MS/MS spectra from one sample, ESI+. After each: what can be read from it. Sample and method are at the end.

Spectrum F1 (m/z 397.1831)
BIG PEAKS, 30-100%: 123.0418, 181.0836 [C8H14NaO3+], 193.0829 [C9H14NaO3+], 195.0982 [C9H16NaO3+], 207.0994, 209.0779 [C9H14NaO4+ loss of C9H16O4], 223.0928 [C10H16NaO4+ loss of C8H14O4], 267.1223 [C14H19O5+ loss of C4H11NaO3], 397.1841 [C18H30NaO8+ (precursor)] | MID-SIZE PEAKS, 10-30%: 395.1960
Tentative composition C18H30NaO8+. (p = 0.55). RT = 522 s.
Ranked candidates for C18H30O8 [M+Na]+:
  0.14 tetraethyl hexane-1,1,6,6-tetracarboxylate, CCOC(=O)C(CCCCC(C(=O)OCC)C(=O)OCC)C(=O)OCC
  0.86 something else

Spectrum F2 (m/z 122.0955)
BIG PEAKS, 30-100%: 106.0642 [C7H8N+ loss of CH4], 122.0958 [C8H12N+ (precursor)] | MID-SIZE PEAKS, 10-30%: 79.0538 [C6H7+ loss of C2H5N], 107.0712, 120.0803 | SMALL PEAKS, 0-10%: 77.0398, 81.0692 [C6H9+ loss of C2H3N], 95.0493, 105.0443, 108.0767
Likely formula C8H11N ([M+H]+, ion C8H12N+). (p = 0.89). RT = 523 s.
Ranked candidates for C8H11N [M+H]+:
  0.21 2,4,6-Trimethylpyridine, Cc1cc(C)nc(C)c1
  0.04 3,5-Xylidine, Cc1cc(C)cc(N)c1
  0.03 2,3-Xylidine, Cc1cccc(N)c1C
  0.03 2,4-Dimethylaniline, Cc1ccc(N)c(C)c1
  0.69 something else

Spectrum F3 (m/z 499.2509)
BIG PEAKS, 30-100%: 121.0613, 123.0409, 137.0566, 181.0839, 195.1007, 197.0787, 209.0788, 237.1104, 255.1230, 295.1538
Unassigned. RT = 524 s

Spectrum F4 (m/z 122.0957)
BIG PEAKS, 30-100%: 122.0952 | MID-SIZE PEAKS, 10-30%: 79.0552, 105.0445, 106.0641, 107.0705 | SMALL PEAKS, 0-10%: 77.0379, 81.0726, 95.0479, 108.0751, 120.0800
Neutral losses: C2H7N to 77.0379. Small ions: 120.0800 C8H10N+, 107.0705 C4H11O3+, 106.0641 C7H8N+, 77.0379 C6H5+. Often a marker: 120.0800 (phenylalanine immonium); isomers are possible. RT = 525 s

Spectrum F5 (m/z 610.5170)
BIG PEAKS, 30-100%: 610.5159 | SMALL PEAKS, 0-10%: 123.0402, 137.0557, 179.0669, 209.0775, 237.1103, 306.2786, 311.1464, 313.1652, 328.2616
Composition C38H69NNaO3+; not identified further. Another ion of the same compound would help confirm this. RT = 526 s

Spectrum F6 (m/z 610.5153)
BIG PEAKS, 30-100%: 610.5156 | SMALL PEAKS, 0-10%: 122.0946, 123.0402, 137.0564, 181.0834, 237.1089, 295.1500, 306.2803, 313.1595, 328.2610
Tentative composition C38H69NNaO3+. Another ion of the same compound would help confirm this. RT = 527 s

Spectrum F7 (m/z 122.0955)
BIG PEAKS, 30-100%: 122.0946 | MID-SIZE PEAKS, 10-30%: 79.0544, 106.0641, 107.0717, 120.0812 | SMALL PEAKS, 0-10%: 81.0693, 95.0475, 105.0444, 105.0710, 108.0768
Small ions: 106.0641 C7H8N+, 81.0693 C6H9+, 79.0544 C6H7+. RT = 529 s

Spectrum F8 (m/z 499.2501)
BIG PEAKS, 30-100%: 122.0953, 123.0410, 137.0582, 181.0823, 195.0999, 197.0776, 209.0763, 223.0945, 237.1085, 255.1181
Small ions: 122.0953 C8H12N+. RT = 532 s

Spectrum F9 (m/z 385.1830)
BIG PEAKS, 30-100%: 123.0406, 181.0825 [C8H14NaO3+], 183.0618 [C7H12NaO4+], 255.1193 [C11H20NaO5+ loss of C6H10O3] | MID-SIZE PEAKS, 10-30%: 121.0613 [C6H10NaO+], 137.0557 [C6H10NaO2+], 179.0665 [C8H12NaO3+], 193.0823 [C9H14NaO3+ loss of C8H16O5], 195.0987 [C9H16NaO3+ loss of C8H14O5], 197.0789
Tentative composition C17H30NaO8+. (p = 0.60). RT = 533 s

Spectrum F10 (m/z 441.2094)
BIG PEAKS, 30-100%: 121.0615 [C6H10NaO+], 123.0401, 137.0554, 179.1055 [C11H15O2+], 181.0831 [C8H14NaO3+], 209.0773 [C9H14NaO4+], 237.1103 [C13H17O4+], 251.1242 [C12H20NaO4+ loss of C8H14O5], 255.1208 [C13H19O5+ loss of C7H15NaO4], 267.1190 [C12H20NaO5+ loss of C8H14O4]
Likely formula C20H34O9 ([M+Na]+, ion C20H34NaO9+). A better scan would help confirm this. (p = 0.81). RT = 534 s

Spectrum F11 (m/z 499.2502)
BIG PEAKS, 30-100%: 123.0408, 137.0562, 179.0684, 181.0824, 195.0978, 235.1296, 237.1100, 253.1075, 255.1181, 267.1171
Unknown. RT = 534 s

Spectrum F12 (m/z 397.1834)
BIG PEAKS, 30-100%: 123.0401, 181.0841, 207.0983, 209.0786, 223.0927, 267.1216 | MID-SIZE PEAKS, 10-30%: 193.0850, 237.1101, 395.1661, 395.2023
Composition C18H30NaO8+; not identified further. A better scan would help confirm this. RT = 534 s

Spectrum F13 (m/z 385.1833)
BIG PEAKS, 30-100%: 121.0630, 123.0409, 137.0567 [C6H10NaO2+], 183.0626 [C7H12NaO4+], 255.1199 [C11H20NaO5+ loss of C6H10O3] | MID-SIZE PEAKS, 10-30%: 179.0681 [C8H12NaO3+], 181.0841, 197.0790, 253.1001, 385.1847 [C17H30NaO8+ (precursor)]
Tentative composition C17H30NaO8+. (p = 0.60). RT = 535 s

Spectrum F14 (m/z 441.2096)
BIG PEAKS, 30-100%: 121.0611 [C6H10NaO+], 123.0416, 137.0580, 181.0844 [C10H13O3+], 195.0988 [C9H16NaO3+], 209.0787, 237.1101 [C13H17O4+], 251.1258 [C14H19O4+ loss of C6H15NaO5], 255.1186 [C11H20NaO5+ loss of C9H14O4], 311.1456 [C14H24NaO6+ loss of C6H10O3]
Likely formula C20H34O9 ([M+Na]+, ion C20H34NaO9+). A better scan would help confirm this. (p = 0.81). RT = 535 s

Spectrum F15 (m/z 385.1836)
BIG PEAKS, 30-100%: 123.0422, 137.0577 [C6H10NaO2+], 181.0831 [C8H14NaO3+], 183.0624 [C7H12NaO4+], 255.1202 [C11H20NaO5+ loss of C6H10O3] | MID-SIZE PEAKS, 10-30%: 121.0609 [C6H10NaO+], 125.0194, 138.0646, 179.0686 [C10H11O3+], 197.0814
Tentative composition C17H30NaO8+. Another ion of the same compound would help confirm this. (p = 0.52). RT = 537 s

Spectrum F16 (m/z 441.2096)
BIG PEAKS, 30-100%: 121.0617 [C6H10NaO+], 122.0969, 123.0417, 181.0830 [C8H14NaO3+], 183.0619 [C7H12NaO4+], 193.0848 [C11H13O3+], 195.0992 [C9H16NaO3+], 237.1093 [C11H18NaO4+], 251.1243 [C12H20NaO4+ loss of C8H14O5], 255.1208 [C13H19O5+ loss of C7H15NaO4]
Likely formula C20H34O9 ([M+Na]+, ion C20H34NaO9+). A better scan would help confirm this. (p = 0.81). RT = 537 s

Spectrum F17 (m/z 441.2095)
BIG PEAKS, 30-100%: 123.0408, 137.0560 [C6H10NaO2+], 181.0846 [C10H13O3+], 193.0821 [C9H14NaO3+], 195.0996, 197.0786 [C8H14NaO4+], 209.0799 [C11H13O4+], 223.0945, 237.1090 [C11H18NaO4+], 255.1215 [C13H19O5+ loss of C7H15NaO4]
Likely formula C20H34O9 ([M+Na]+, ion C20H34NaO9+). A better scan would help confirm this. (p = 0.81). RT = 539 s

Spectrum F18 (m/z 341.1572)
BIG PEAKS, 30-100%: 123.0404, 183.0616 [C7H12NaO4+ loss of C8H14O3], 209.0778 [C9H14NaO4+ loss of C6H12O3], 341.1557 [C15H26NaO7+ (precursor)] | MID-SIZE PEAKS, 10-30%: 121.0617 [C6H10NaO+], 137.0549, 181.0833 [C8H14NaO3+ loss of C7H12O4], 210.0801, 255.1241, 339.1831
Tentative composition C15H26NaO7+. The call may need more than this one scan. (p = 0.65). RT = 541 s

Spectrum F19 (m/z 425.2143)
BIG PEAKS, 30-100%: 123.0403, 137.0568 [C6H10NaO2+], 179.1041 [C9H16NaO2+], 181.0831 [C8H14NaO3+], 193.0832 [C9H14NaO3+], 223.0936 [C10H16NaO4+], 235.1295 [C12H20NaO3+ loss of C8H14O5], 237.1096 [C11H18NaO4+ loss of C9H16O4], 251.0864, 295.1525 [C16H23O5+ loss of C4H11NaO3]
Likely formula C20H34O8 ([M+Na]+, ion C20H34NaO8+). (p = 0.89). RT = 542 s

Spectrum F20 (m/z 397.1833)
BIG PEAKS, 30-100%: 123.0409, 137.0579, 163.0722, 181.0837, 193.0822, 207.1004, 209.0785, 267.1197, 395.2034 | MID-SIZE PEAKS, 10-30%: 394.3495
Tentative composition C20H29O8+. A better scan would help confirm this. Much of the strong signal is not assigned to this ion. RT = 543 s

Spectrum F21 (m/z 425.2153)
BIG PEAKS, 30-100%: 123.0413, 179.0680 [C8H12NaO3+], 181.0822 [C8H14NaO3+], 183.0625 [C7H12NaO4+], 209.0787, 223.0935 [C10H16NaO4+], 237.1107 [C13H17O4+ loss of C7H17NaO4], 295.1549, 423.2302, 425.2187
Likely formula C20H34O8 ([M+Na]+, ion C20H34NaO8+). (p = 0.88). RT = 544 s

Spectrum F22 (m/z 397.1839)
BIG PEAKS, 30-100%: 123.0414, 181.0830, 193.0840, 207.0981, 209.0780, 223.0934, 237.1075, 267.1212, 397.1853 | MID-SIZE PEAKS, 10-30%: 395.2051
Tentative composition C20H29O8+. A better scan would help confirm this. Much of the strong signal is not assigned to this ion. RT = 545 s

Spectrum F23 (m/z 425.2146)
BIG PEAKS, 30-100%: 123.0415, 137.0571 [C6H10NaO2+], 177.0887 [C9H14NaO2+], 179.0682, 179.1038 [C9H16NaO2+], 181.0831 [C8H14NaO3+], 195.0983 [C9H16NaO3+], 223.0949 [C12H15O4+], 237.1114 [C13H17O4+ loss of C7H17NaO4], 295.1527 [C16H23O5+ loss of C4H11NaO3]
Likely formula C20H34O8 ([M+Na]+, ion C20H34NaO8+). (p = 0.89). RT = 546 s

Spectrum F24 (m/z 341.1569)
BIG PEAKS, 30-100%: 183.0625 [C7H12NaO4+ loss of C8H14O3], 209.0789 | MID-SIZE PEAKS, 10-30%: 121.0627 [C6H10NaO+], 123.0427, 165.0527, 193.0822 [C9H14NaO3+ loss of C6H12O4], 255.1201 [C11H20NaO5+ loss of C4H6O2], 265.1014, 339.1454, 341.1581 [C15H26NaO7+ (precursor)]
Tentative composition C15H26NaO7+. The call may need more than this one scan. (p = 0.67). RT = 546 s

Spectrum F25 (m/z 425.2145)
BIG PEAKS, 30-100%: 123.0411, 137.0579, 179.0677 [C8H12NaO3+], 179.1044 [C9H16NaO2+], 181.0839, 195.0990 [C9H16NaO3+], 223.0938 [C10H16NaO4+], 237.1088 [C11H18NaO4+ loss of C9H16O4], 293.1328, 295.1510 [C14H24NaO5+ loss of C6H10O3]
Likely formula C20H34O8 ([M+Na]+, ion C20H34NaO8+). A better scan would help confirm this. (p = 0.86). RT = 548 s

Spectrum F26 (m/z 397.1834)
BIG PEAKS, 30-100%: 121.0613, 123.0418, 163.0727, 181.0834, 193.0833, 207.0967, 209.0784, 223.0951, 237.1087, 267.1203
Tentative composition C20H29O8+. A better scan would help confirm this. Much of the strong signal is not assigned to this ion. RT = 548 s

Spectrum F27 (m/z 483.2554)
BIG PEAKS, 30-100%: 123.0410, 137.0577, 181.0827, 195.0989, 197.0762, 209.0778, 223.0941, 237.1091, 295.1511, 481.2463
No annotation. RT = 549 s

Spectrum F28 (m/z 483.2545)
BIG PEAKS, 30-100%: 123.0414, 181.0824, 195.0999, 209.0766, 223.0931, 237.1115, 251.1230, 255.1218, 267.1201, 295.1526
No confident match or formula. RT = 551 s

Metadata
Listed for the study as a whole: Acremonium antarcticum, Acremonium blochii, Acremonium furcatum, Acremonium persicinum
Instrument: impact HD
Preparation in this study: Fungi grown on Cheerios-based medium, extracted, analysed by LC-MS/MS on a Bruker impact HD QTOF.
Method: LC-MS/MS, Bruker impact HD
Medium: Cheerios-based medium
Dataset: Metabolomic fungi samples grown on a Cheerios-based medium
